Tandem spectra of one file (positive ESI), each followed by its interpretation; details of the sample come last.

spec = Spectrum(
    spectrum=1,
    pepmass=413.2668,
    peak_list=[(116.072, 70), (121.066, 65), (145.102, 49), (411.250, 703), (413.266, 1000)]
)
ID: Best ion formula, uncertain: C24H38NaO4+. A better scan would help confirm this. Retention time: 341 s.

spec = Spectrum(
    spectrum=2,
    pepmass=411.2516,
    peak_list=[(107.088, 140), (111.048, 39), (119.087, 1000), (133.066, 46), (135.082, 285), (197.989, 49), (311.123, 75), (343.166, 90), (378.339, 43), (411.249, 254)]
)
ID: Tentatively 3,12-Diketocholanic acid, CC(CCC(=O)O)C1CCC2C3CCC4CC(=O)CCC4(C)C3CC(=O)C12C (C24H36O4, [M+Na]+). A better scan would help confirm this. Retention time: 343 s.
Ranked candidates for C24H36O4 [M+Na]+: 3,12-Diketocholanic acid, CC(CCC(=O)O)C1CCC2C3CCC4CC(=O)CCC4(C)C3CC(=O)C12C (0.51) | 3,7-Diketocholanic acid, CC(CCC(=O)O)C1CCC2C3C(=O)CC4CC(=O)CCC4(C)C3CCC12C (0.09) | 3,6-Diketocholanic acid, CC(CCC(=O)O)C1CCC2C3CC(=O)C4CC(=O)CCC4(C)C3CCC12C (0.07) | none of these (0.33)

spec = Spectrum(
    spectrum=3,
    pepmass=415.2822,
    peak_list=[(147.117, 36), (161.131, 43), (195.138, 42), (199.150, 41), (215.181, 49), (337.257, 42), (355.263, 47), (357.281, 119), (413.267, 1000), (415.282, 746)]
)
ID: Composition C24H40NaO4+; not identified further. Retention time: 359 s.

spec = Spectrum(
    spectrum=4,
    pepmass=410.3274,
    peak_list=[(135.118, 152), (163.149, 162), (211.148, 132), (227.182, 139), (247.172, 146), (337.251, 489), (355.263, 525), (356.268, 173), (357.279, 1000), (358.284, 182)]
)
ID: Likely Deoxycholic acid, CC(CCC(=O)O)C1CCC2C3CCC4CC(O)CCC4(C)C3CC(O)C12C or a close isomer (C24H40O4, [M+NH4]+). Retention time: 360 s.

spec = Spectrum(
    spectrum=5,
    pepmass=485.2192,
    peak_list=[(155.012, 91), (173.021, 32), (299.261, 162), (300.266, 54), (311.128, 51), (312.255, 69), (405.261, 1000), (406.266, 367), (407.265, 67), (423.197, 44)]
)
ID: Best ion formula, uncertain: C22H38NaO8S+. Retention time: 364 s.

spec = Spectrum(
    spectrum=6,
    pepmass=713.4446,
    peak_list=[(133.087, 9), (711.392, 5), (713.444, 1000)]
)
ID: C36H66NaO12+; most likely C36H66O12 as [M+Na]+. No structure assigned. This ion alone may not settle the call. Retention time: 369 s.

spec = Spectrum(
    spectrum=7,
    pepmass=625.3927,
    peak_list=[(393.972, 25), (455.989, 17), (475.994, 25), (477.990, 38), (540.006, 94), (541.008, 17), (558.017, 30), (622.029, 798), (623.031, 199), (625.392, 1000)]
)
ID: Best ion formula, uncertain: C32H58NaO10+. This ion alone may not settle the call. Retention time: 369 s.

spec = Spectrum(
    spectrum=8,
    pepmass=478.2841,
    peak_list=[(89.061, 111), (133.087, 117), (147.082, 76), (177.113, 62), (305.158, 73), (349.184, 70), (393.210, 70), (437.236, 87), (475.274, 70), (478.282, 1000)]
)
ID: By mass alone: 89.061 C4H9O2+. Often a marker: 89.061 (polyethylene glycol unit); isomers are possible. Retention time: 370 s.

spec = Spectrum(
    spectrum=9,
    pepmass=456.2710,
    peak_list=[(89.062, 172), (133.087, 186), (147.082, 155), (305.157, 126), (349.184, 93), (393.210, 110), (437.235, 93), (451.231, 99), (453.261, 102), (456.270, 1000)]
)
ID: By mass alone: 89.062 C4H9O2+. Often a marker: 89.062 (polyethylene glycol unit); isomers are possible. Retention time: 370 s.

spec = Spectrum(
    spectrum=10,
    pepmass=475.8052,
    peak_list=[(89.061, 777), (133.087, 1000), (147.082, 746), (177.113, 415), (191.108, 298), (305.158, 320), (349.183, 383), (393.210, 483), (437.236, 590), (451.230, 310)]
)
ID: By mass alone: 89.061 C4H9O2+. Often a marker: 89.061 (polyethylene glycol unit); isomers are possible. Retention time: 371 s.

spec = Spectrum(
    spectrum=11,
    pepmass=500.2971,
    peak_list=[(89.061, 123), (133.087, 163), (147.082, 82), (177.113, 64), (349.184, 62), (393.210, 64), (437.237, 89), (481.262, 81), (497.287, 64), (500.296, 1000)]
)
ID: By mass alone: 89.061 C4H9O2+. Often a marker: 89.061 (polyethylene glycol unit); isomers are possible. Retention time: 371 s.

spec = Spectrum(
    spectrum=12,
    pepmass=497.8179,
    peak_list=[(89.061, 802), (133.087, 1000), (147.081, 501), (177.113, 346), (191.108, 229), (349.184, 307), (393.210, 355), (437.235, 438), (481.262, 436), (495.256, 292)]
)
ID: By mass alone: 89.061 C4H9O2+. Often a marker: 89.061 (polyethylene glycol unit); isomers are possible. Retention time: 371 s.

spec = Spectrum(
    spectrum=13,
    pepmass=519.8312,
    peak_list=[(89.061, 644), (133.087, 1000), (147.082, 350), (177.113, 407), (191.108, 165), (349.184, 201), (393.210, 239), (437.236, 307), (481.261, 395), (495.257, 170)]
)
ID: By mass alone: 89.061 C4H9O2+. Often a marker: 89.061 (polyethylene glycol unit); isomers are possible. Retention time: 372 s.

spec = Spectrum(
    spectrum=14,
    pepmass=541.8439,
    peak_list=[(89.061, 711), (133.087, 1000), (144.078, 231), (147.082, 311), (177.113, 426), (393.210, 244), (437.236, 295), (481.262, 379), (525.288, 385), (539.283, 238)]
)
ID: By mass alone: 89.061 C4H9O2+. Often a marker: 89.061 (polyethylene glycol unit); isomers are possible. Retention time: 372 s.

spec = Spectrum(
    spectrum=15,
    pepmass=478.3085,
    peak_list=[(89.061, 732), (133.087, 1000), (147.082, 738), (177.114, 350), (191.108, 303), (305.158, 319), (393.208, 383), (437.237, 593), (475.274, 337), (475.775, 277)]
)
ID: By mass alone: 89.061 C4H9O2+. Often a marker: 89.061 (polyethylene glycol unit); isomers are possible. Retention time: 373 s.

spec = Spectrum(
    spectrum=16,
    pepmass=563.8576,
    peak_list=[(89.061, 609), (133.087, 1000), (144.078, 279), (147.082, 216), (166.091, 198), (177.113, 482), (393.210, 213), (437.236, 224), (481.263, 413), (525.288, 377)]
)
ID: By mass alone: 89.061 C4H9O2+. Often a marker: 89.061 (polyethylene glycol unit); isomers are possible. Retention time: 374 s.

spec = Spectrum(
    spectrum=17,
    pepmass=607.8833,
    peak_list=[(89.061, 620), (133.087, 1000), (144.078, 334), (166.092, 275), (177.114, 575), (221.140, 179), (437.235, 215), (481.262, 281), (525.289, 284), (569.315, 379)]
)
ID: By mass alone: 89.061 C4H9O2+. Often a marker: 89.061 (polyethylene glycol unit); isomers are possible. Retention time: 374 s.

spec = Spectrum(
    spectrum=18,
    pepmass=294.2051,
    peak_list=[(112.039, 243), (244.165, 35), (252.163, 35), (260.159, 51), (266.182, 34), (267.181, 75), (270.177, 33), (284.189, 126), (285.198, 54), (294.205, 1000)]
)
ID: Tentatively N-Dodecanoyl-N-methylglycine, CCCCCCCCCCCC(=O)N(C)CC(=O)O or a related isomer (C15H29NO3, [M+Na]+). Retention time: 377 s.

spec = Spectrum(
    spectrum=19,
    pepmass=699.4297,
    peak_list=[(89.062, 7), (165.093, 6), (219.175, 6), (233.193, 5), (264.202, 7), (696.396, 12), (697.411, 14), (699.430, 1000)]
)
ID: Composition C35H64NaO12+; not identified further. This ion alone may not settle the call. Retention time: 388 s.

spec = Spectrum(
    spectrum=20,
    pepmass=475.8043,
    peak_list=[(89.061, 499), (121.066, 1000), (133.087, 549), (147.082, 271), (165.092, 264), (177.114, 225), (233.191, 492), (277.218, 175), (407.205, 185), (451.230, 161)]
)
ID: By mass alone: 89.061 C4H9O2+. Often a marker: 89.061 (polyethylene glycol unit); isomers are possible. Retention time: 394 s.

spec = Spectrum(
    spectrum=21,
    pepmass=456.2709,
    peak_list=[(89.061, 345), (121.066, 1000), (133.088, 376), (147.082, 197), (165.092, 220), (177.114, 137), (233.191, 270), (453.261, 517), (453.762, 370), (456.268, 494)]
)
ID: By mass alone: 89.061 C4H9O2+. Often a marker: 89.061 (polyethylene glycol unit); isomers are possible. Retention time: 394 s.

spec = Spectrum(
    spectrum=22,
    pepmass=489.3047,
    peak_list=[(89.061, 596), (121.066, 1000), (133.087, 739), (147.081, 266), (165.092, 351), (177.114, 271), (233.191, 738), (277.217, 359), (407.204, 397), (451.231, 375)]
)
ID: By mass alone: 89.061 C4H9O2+. Often a marker: 89.061 (polyethylene glycol unit); isomers are possible. Retention time: 395 s.

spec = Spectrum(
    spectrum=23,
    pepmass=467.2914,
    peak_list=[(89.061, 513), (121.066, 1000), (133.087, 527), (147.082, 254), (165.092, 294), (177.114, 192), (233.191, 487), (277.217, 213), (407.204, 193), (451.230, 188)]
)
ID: By mass alone: 89.061 C4H9O2+. Often a marker: 89.061 (polyethylene glycol unit); isomers are possible. Retention time: 395 s.

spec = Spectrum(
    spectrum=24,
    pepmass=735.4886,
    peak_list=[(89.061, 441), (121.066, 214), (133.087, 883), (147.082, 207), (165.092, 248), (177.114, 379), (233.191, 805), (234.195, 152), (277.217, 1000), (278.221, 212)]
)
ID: Best ion formula, uncertain: C38H71O13+. A better scan would help confirm this. Retention time: 396 s.

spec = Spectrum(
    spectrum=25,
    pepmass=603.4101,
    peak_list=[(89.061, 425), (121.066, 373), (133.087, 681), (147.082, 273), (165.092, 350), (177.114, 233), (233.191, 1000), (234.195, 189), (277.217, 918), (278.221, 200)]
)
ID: Tentatively Igepal CA, CC(C)(C)CC(C)(C)c1ccc(OCCOCCOCCOCCOCCOCCOCCOCCOCCO)cc1 (C32H58O10, [M+H]+). Retention time: 396 s.
Ranked candidates for C32H58O10 [M+H]+: Igepal CA, CC(C)(C)CC(C)(C)c1ccc(OCCOCCOCCOCCOCCOCCOCCOCCOCCO)cc1 (0.54) | none of these (0.46)

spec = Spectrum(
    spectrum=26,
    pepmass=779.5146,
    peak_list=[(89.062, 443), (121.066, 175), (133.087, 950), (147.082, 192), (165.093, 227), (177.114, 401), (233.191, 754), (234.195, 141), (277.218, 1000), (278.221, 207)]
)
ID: Best ion formula, uncertain: C40H75O14+. Retention time: 397 s.

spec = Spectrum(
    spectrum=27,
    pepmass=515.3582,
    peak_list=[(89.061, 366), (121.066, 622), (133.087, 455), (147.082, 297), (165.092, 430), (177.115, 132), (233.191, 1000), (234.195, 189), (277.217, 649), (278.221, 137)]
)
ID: Tentatively CC(C)(C)CC(C)(C)c1ccc(OCCOCCOCCOCCOCCOCCOCCO)cc1 (C28H50O8, [M+H]+). Retention time: 399 s.
Ranked candidates for C28H50O8 [M+H]+: CC(C)(C)CC(C)(C)c1ccc(OCCOCCOCCOCCOCCOCCOCCO)cc1 (0.65) | CCCCCCCCc1ccc(OCCOCCOCCOCCOCCOCCOCCO)cc1 (0.03) | none of these (0.32)

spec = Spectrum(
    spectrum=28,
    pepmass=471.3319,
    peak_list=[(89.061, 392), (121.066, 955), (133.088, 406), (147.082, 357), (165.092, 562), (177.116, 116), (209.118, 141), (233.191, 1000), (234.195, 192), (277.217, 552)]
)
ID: Tentatively CC(C)(C)CC(C)(C)c1ccc(OCCOCCOCCOCCOCCOCCO)cc1 (C26H46O7, [M+H]+). Retention time: 399 s.
Ranked candidates for C26H46O7 [M+H]+: CC(C)(C)CC(C)(C)c1ccc(OCCOCCOCCOCCOCCOCCO)cc1 (0.64) | none of these (0.36)

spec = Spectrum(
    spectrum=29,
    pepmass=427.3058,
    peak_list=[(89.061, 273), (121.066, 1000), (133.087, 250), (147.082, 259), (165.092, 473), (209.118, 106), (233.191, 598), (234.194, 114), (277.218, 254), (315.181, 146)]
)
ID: Likely CC(C)(C)CC(C)(C)c1ccc(OCCOCCOCCOCCOCCO)cc1 (C24H42O6, [M+H]+). Retention time: 399 s.
Ranked candidates for C24H42O6 [M+H]+: CC(C)(C)CC(C)(C)c1ccc(OCCOCCOCCOCCOCCO)cc1 (0.72) | CCCCCC(C)(C)c1ccc(OCCOCCOCCOCCOCCO)cc1 (0.03) | none of these (0.25)

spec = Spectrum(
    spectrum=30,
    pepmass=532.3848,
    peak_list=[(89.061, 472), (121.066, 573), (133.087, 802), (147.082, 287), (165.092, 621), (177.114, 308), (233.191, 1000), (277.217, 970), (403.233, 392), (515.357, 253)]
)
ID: Neutral losses: NH3 to 515.357. Likely CC(C)(C)CC(C)(C)c1ccc(OCCOCCOCCOCCOCCOCCOCCO)cc1 (C28H50O8, [M+NH4]+). Retention time: 404 s.
Ranked candidates for C28H50O8 [M+NH4]+: CC(C)(C)CC(C)(C)c1ccc(OCCOCCOCCOCCOCCOCCOCCO)cc1 (0.76) | none of these (0.24)

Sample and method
Organism or sample type: Homo sapiens
Mass spectrometer: maXis
Study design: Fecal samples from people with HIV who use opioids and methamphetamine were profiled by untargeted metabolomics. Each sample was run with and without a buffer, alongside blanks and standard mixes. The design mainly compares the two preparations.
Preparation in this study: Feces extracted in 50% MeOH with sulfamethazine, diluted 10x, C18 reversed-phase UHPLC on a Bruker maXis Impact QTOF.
Extract: 50% methanol
Material: feces
Clinical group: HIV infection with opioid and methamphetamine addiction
Treatment: with buffer
Method: C18 RP-UHPLC, Bruker maXis Impact
Data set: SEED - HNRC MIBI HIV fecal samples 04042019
